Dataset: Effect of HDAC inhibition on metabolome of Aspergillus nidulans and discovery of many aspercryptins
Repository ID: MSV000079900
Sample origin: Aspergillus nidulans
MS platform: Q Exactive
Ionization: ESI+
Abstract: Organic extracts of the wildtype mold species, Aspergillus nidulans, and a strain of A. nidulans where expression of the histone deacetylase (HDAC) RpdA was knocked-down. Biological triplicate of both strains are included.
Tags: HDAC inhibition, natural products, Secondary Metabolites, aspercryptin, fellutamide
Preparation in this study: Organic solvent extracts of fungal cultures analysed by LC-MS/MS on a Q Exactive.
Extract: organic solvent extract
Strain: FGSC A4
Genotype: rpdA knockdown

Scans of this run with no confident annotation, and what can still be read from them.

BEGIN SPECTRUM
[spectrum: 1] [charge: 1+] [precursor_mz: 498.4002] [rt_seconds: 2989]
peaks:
57.071,10 "C4H9+"
71.086,16 "C5H11+"
85.102,21 "C6H13+"
89.060,100 "C4H9O2+"
117.091,6 "C6H13O2+"
133.086,78 "C6H13O3+"
177.112,25 "C8H17O4+"
243.232,8 "C15H31O2+"
327.201,13 "C14H31O8+"
481.373,7 "C25H53O8+ (NH3 lost)"
END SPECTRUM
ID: [M+NH4]+ of C25H52O8; a weak lead is CCCCCCCCCCCOCCOCCOCCOCCOCCOCCOCCO or something close to it.
Structure candidates for C25H52O8 [M+NH4]+, most likely first: CCCCCCCCCCCOCCOCCOCCOCCOCCOCCOCCO (54%); not listed (46%)

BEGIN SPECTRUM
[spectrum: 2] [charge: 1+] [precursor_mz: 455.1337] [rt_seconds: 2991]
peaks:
89.060,20 "C4H9O2+"
124.052,11 "C7H8O2+•"
125.060,11 "C7H9O2+"
133.086,15 "C6H13O3+"
151.075,12 "C9H11O2+"
178.063,41 "C10H10O3+•"
179.070,69 "C10H11O3+"
259.060,27 "C14H11O5+"
277.071,100 "C14H13O6+"
316.094,7
END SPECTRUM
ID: Ion C24H23O9+, likely [M+H]+ of C24H22O9; structure open.

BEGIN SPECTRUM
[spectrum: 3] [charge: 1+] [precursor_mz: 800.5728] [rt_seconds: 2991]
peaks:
89.060,25 "C4H9O2+"
133.086,22 "C6H13O3+"
177.112,5 "C8H17O4+"
184.073,7
307.263,15 "C20H35O2+"
325.274,100 "C20H37O3+"
326.277,6
END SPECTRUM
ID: Ion formula probably C40H82NO14+.

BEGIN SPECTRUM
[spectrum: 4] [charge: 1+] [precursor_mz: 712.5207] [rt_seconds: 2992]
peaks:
89.060,26 "C4H9O2+"
133.086,23 "C6H13O3+"
177.112,7 "C8H17O4+"
245.226,8 "C18H29+"
297.242,8 "C18H33O3+"
307.263,35 "C20H35O2+"
323.258,8 "C20H35O3+"
324.261,10
325.274,100 "C20H37O3+"
326.277,5
END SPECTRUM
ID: Ion C36H74NO12+, likely [M+NH4]+ of C36H70O12; structure open.

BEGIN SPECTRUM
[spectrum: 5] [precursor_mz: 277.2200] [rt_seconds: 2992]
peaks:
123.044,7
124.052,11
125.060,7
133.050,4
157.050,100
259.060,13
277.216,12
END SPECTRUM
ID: No annotation.

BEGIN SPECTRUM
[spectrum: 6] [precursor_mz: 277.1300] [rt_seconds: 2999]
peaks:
95.050,4 "C6H7O+"
123.044,10 "C7H7O2+"
124.052,16 "C7H8O2+•"
125.060,10 "C7H9O2+"
157.049,100 "C7H9O4+"
259.060,19
END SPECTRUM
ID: [M+H]+ of C12H20O7; a weak lead is Triethyl citrate, CCOC(=O)CC(O)(CC(=O)OCC)C(=O)OCC or something close to it.
Structure candidates for C12H20O7 [M+H]+, most likely first: Triethyl citrate, CCOC(=O)CC(O)(CC(=O)OCC)C(=O)OCC (12%); not listed (88%)

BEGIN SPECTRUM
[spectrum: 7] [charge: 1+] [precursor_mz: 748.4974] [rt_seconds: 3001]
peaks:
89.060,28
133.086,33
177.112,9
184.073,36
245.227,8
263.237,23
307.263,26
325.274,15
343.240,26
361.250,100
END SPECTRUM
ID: Low-mass fragments fit 89.060 C4H9O2+. Commonly read as 89.060 (polyethylene glycol unit), though other structures fit. Tentative formulas, best first: C35H75NO13P+, score 0.17.

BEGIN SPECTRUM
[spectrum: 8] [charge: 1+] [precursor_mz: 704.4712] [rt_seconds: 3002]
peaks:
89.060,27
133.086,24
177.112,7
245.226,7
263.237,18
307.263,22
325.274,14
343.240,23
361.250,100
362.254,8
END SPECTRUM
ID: Low-mass fragments fit 89.060 C4H9O2+. Commonly read as 89.060 (polyethylene glycol unit), though other structures fit. Tentative formulas, best first: C33H71NO12P+, score 0.21.

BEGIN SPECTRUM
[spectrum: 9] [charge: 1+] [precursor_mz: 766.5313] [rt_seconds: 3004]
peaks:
87.045,22 "C4H7O2+"
89.060,100 "C4H9O2+"
133.086,94 "C6H13O3+"
177.112,28 "C8H17O4+"
213.149,31 "C12H21O3+"
227.164,44 "C13H23O3+"
241.180,34 "C14H25O3+"
255.196,38 "C15H27O3+"
269.211,60 "C16H29O3+"
291.232,41 "C19H31O2+"
END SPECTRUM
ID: Ion C39H76NO13+, likely [M+NH4]+ of C39H72O13; structure open.
Structure candidates for C39H72O13 [M+NH4]+, most likely first: CCCCCCCCCc1ccc(OCCOCCOCCOCCOCCOCCOCCOCCOCCOCCOCCOCCO)cc1 (44%); not listed (56%)

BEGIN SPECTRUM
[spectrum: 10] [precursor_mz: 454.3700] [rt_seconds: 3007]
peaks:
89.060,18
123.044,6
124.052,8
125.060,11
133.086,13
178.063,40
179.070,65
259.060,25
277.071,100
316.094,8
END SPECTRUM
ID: Low-mass fragments fit 125.060 C7H9O2+, 123.044 C7H7O2+, 89.060 C4H9O2+. Commonly read as 89.060 (polyethylene glycol unit), though other structures fit.

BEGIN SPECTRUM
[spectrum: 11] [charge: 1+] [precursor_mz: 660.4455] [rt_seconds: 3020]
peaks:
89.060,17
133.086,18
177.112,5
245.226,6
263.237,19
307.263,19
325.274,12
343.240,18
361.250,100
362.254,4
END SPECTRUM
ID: Low-mass fragments fit 89.060 C4H9O2+. Commonly read as 89.060 (polyethylene glycol unit), though other structures fit. Tentative formulas, best first: C31H67NO11P+, score 0.14.

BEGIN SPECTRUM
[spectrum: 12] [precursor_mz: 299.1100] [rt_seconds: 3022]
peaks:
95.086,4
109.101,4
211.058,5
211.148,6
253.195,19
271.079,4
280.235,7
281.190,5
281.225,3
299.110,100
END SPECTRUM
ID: Ion formula probably C12H20NaO7+. The call may need more than this one scan.

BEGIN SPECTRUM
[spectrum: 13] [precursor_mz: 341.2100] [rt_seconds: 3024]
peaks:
151.075,73 "C9H11O2+"
175.148,24 "C13H19+"
185.133,20 "C14H17+"
213.164,31 "C16H21+"
241.159,21 "C17H21O+"
295.206,38 "C21H27O+ (CH2O2 lost)"
299.110,24
301.141,100
313.321,21
341.210,44 "C22H29O3+ precursor"
END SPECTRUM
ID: Composition C22H29O3+; not identified further.

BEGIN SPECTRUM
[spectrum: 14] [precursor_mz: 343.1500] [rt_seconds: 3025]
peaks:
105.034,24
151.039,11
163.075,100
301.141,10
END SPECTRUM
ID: Precursor loses C2H2O to 301.141. Tentative formulas, best first: C15H23N2O7+, score 0.77. Top candidate: [M+H]+ of C15H22N2O7. If C15H23N2O7+: assigned ions: 301.141 C13H21N2O6+, 163.075 C10H11O2+, 151.039 C8H7O3+, 105.034 C7H5O+.

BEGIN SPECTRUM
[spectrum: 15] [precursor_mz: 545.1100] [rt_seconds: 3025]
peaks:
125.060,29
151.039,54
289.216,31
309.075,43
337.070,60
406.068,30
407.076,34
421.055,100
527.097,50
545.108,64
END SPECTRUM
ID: Tentative formulas, best first: C29H21O11+, score 0.78. If C29H21O11+: peaks explained: 527.097 C29H19O10+, 421.055 C22H13O9+, 407.076 C22H15O8+, 337.070 C19H13O6+, 309.075 C18H13O5+, 151.039 C8H7O3+, 125.060 C7H9O2+.

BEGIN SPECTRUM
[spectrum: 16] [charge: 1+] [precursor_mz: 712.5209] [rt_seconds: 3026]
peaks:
89.060,18 "C4H9O2+"
133.086,17 "C6H13O3+"
177.112,4 "C8H17O4+"
307.263,16 "C20H35O2+"
325.274,100 "C20H37O3+"
326.277,7
END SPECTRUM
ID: Ion C36H74NO12+, likely [M+NH4]+ of C36H70O12; structure open.

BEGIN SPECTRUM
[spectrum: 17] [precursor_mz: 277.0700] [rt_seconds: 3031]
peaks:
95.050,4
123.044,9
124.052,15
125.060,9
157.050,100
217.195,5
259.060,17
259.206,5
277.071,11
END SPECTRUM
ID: Precursor loses H2O to 259.060. Tentative formulas, best first: C14H13O6+, score 0.86. Top candidate: [M+H]+ of C14H12O6. If C14H13O6+: peaks explained: 259.060 C14H11O5+, 157.050 C7H9O4+, 125.060 C7H9O2+, 123.044 C7H7O2+, 95.050 C6H7O+.

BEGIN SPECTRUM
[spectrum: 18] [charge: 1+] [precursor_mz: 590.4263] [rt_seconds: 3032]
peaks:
71.086,22 "C5H11+"
85.102,19 "C6H13+"
87.045,15 "C4H7O2+"
89.060,94
121.065,13 "C8H9O+"
133.086,100
165.091,28 "C10H13O2+"
177.112,32
247.206,26 "C17H27O+"
291.232,66 "C19H31O2+"
END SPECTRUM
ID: [M+NH4]+ of C31H56O9; a weak lead is CCCCCCCCCc1ccc(OCCOCCOCCOCCOCCOCCOCCOCCO)cc1 or something close to it. Class: Phenol ethers.
Structure candidates for C31H56O9 [M+NH4]+, most likely first: CCCCCCCCCc1ccc(OCCOCCOCCOCCOCCOCCOCCOCCO)cc1 (30%); CCCCCCC(C)(C)c1ccc(OCCOCCOCCOCCOCCOCCOCCOCCO)cc1 (20%); not listed (50%)

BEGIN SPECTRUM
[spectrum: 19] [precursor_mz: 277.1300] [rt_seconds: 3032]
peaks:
95.050,4 "C6H7O+"
123.044,10 "C7H7O2+"
124.052,16 "C7H8O2+•"
125.060,10 "C7H9O2+"
157.050,100 "C7H9O4+"
207.138,4
217.195,5
259.060,19
259.206,4
END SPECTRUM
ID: [M+H]+ of C12H20O7; a weak lead is Triethyl citrate, CCOC(=O)CC(O)(CC(=O)OCC)C(=O)OCC or something close to it.
Structure candidates for C12H20O7 [M+H]+, most likely first: Triethyl citrate, CCOC(=O)CC(O)(CC(=O)OCC)C(=O)OCC (12%); not listed (88%)

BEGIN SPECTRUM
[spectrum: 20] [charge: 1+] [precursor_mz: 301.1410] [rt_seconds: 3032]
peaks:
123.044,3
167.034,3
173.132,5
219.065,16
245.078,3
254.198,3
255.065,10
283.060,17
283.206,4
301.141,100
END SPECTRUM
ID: Composition C16H22NaO4+; not identified further. Another ion of the same compound would help confirm this.

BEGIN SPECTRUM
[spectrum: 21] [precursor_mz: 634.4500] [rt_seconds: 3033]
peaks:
71.086,23 "C5H11+"
87.045,21 "C4H7O2+"
89.060,98 "C4H9O2+"
133.086,98 "C6H13O3+"
151.075,100 "C9H11O2+"
152.079,25
177.112,32 "C8H17O4+"
179.070,57 "C10H11O3+"
247.206,27 "C17H27O+"
291.232,66 "C19H31O2+"
END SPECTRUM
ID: Tentatively Nonoxynol-9, CCCCCCCCCc1ccc(OCCOCCOCCOCCOCCOCCOCCOCCOCCO)cc1 (C33H60O10, [M+NH4]+). Class: Phenol ethers.
Structure candidates for C33H60O10 [M+NH4]+, most likely first: Nonoxynol-9, CCCCCCCCCc1ccc(OCCOCCOCCOCCOCCOCCOCCOCCOCCO)cc1 (61%); not listed (39%)

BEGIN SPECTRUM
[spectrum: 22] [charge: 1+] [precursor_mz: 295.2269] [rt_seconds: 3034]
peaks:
67.055,18 "C5H7+"
81.071,27 "C6H9+"
93.070,19 "C7H9+"
95.086,18 "C7H11+"
121.101,22 "C9H13+"
157.050,100
203.091,22
217.195,16 "C16H25+ (C2H6O3 lost)"
259.206,17 "C18H27O+ (2 H2O lost)"
277.216,63 "C18H29O2+ (H2O lost)"
END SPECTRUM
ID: Composition C18H31O3+; not identified further.

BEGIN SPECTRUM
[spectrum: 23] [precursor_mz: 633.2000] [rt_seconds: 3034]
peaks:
89.060,4 "C4H9O2+"
151.075,100 "C9H11O2+"
179.070,65 "C10H11O3+"
289.216,8
301.107,7 "C17H17O5+"
307.263,5
339.123,23 "C20H19O5+"
437.123,4 "C24H21O8+"
439.139,7 "C24H23O8+"
455.133,6 "C24H23O9+"
END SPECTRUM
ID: Ion formula probably C34H33O12+.

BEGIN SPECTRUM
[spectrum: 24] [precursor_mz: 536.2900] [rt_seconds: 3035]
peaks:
72.082,21 "C4H10N+"
89.060,61
133.086,52
177.112,23
219.149,29 "C13H19N2O+"
247.144,47 "C14H19N2O2+"
290.150,17 "C15H20N3O3+"
299.062,32
307.263,40
325.274,100
END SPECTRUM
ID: Ion C29H38N5O5+, likely [M+H]+ of C29H37N5O5; structure open.

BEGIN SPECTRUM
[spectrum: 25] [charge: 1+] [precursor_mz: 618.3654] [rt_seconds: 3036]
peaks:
72.082,34 "C4H10N+"
86.097,63 "C5H12N+"
214.123,43 "C14H16NO+"
219.149,27 "C13H19N2O+"
233.165,61 "C14H21N2O+"
242.117,42 "C15H16NO2+"
247.144,57 "C14H19N2O2+"
261.160,100 "C15H21N2O2+"
362.254,46
363.247,94
END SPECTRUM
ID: Ion C35H48N5O5+, likely [M+H]+ of C35H47N5O5; structure open. This scan alone may not settle the call.

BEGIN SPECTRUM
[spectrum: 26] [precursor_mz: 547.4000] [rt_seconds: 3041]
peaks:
71.086,21 "C5H11+"
85.102,21 "C6H13+"
89.060,95
133.086,100
165.091,33 "C10H13O2+"
177.112,30
209.117,20 "C12H17O3+"
247.206,23 "C17H27O+"
291.232,50 "C19H31O2+"
403.233,17
END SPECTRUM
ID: Ion formula probably C33H55O6+.

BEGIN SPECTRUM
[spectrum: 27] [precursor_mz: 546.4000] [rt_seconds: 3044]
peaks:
71.086,22 "C5H11+"
85.102,19 "C6H13+"
89.060,92
133.086,100
165.091,31 "C10H13O2+"
177.112,29
209.117,20 "C12H17O3+"
247.206,28 "C17H27O+"
291.232,58 "C19H31O2+"
403.233,22 "C20H35O8+"
END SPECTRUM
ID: [M+NH4]+ of C29H52O8; a weak lead is CCCCCCCCCc1ccc(OCCOCCOCCOCCOCCOCCOCCO)cc1 or something close to it. Class: Benzene and substituted derivatives.
Structure candidates for C29H52O8 [M+NH4]+, most likely first: CCCCCCCCCc1ccc(OCCOCCOCCOCCOCCOCCOCCO)cc1 (22%); CCCCCCC(C)(C)c1ccc(OCCOCCOCCOCCOCCOCCOCCO)cc1 (18%); not listed (60%)

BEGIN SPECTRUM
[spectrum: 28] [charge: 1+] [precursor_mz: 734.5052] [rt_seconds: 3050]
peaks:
89.060,21 "C4H9O2+"
133.086,19 "C6H13O3+"
177.112,4 "C8H17O4+"
184.074,6
303.232,100
304.235,7
END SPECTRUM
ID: Ion formula probably C36H73NNaO12+. Another ion of the same compound would help confirm this.

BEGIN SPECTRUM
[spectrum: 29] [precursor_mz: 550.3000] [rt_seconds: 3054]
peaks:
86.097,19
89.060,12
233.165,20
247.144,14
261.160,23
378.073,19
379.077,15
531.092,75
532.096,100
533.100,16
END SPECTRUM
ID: Low-mass fragments fit 89.060 C4H9O2+, 86.097 C5H12N+. Commonly read as 86.097 (leucine or isoleucine immonium), though other structures fit.

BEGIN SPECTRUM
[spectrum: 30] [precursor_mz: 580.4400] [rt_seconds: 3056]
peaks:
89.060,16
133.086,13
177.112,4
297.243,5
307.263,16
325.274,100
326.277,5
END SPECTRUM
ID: Ion C30H62NO9+, likely [M+NH4]+ of C30H58O9; structure open. Some main peaks are unassigned, so the spectrum may be mixed.

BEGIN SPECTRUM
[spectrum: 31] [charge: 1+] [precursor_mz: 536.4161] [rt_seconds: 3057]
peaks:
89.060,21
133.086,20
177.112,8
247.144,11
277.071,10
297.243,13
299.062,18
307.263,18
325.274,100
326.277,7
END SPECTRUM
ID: Ion C28H58NO8+, likely [M+NH4]+ of C28H54O8; structure open. Some main peaks are unassigned, so the spectrum may be mixed.

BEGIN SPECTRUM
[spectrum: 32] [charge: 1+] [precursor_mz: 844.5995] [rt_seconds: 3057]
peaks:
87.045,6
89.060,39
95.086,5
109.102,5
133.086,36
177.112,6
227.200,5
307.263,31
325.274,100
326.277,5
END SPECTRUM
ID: Low-mass fragments fit 95.086 C7H11+, 89.060 C4H9O2+, 87.045 C4H7O2+. Commonly read as 89.060 (polyethylene glycol unit), though other structures fit.

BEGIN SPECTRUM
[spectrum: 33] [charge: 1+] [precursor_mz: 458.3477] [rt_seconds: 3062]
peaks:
71.086,19 "C5H11+"
85.102,16 "C6H13+"
89.060,55
121.065,24 "C8H9O+"
133.086,66
165.091,47 "C10H13O2+"
177.112,13
209.117,26 "C12H17O3+"
291.232,26
315.180,100 "C16H27O6+"
END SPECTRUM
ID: [M+NH4]+ of C25H44O6; a weak lead is CCCCCCCCCc1ccc(OCCOCCOCCOCCOCCO)cc1 or something close to it. Class: Benzene and substituted derivatives.
Structure candidates for C25H44O6 [M+NH4]+, most likely first: CCCCCCC(C)(C)c1ccc(OCCOCCOCCOCCOCCO)cc1 (28%); CCCCCCCCCc1ccc(OCCOCCOCCOCCOCCO)cc1 (14%); not listed (58%)

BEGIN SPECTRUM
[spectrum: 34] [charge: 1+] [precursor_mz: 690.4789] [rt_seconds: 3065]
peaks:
89.060,16 "C4H9O2+"
133.086,15 "C6H13O3+"
303.232,100
304.235,6
END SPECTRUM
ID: Ion formula probably C34H69NNaO11+. Another ion of the same compound would help confirm this.
